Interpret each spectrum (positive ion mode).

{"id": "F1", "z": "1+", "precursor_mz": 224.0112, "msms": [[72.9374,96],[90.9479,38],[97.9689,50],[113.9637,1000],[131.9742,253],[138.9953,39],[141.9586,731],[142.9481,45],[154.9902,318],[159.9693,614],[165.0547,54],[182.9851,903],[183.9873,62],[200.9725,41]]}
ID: Reads as inorganic or metal-containing ion. It comes off at 3.3 min.

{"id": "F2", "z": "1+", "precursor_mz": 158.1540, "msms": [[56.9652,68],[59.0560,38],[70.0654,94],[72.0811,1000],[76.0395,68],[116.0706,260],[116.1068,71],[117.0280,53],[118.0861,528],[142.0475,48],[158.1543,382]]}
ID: C9H20NO+; most likely C9H19NO as [M+H]+. No structure assigned. It comes off at 3.4 min.
Assigned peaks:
- 158.1543 C9H20NO+ precursor
- 116.1068 C6H14NO+ (C3H6 lost)
- 72.0811 C4H10N+ (C5H10O lost)
- 70.0654 C4H8N+ (C5H12O lost)

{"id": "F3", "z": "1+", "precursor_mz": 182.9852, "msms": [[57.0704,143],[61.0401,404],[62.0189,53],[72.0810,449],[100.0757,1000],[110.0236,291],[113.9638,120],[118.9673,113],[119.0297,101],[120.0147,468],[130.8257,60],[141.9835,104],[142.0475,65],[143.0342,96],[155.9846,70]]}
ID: Reads as inorganic or metal-containing ion. This scan alone may not settle the call. It comes off at 3.5 min.

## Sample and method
Source: Rattus norvegicus
Acquired on: Q Exactive
Preparation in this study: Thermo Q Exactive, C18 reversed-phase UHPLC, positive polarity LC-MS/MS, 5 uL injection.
Run details: material: plasma; method: C18 RP-UHPLC, Q Exactive, positive mode
Repository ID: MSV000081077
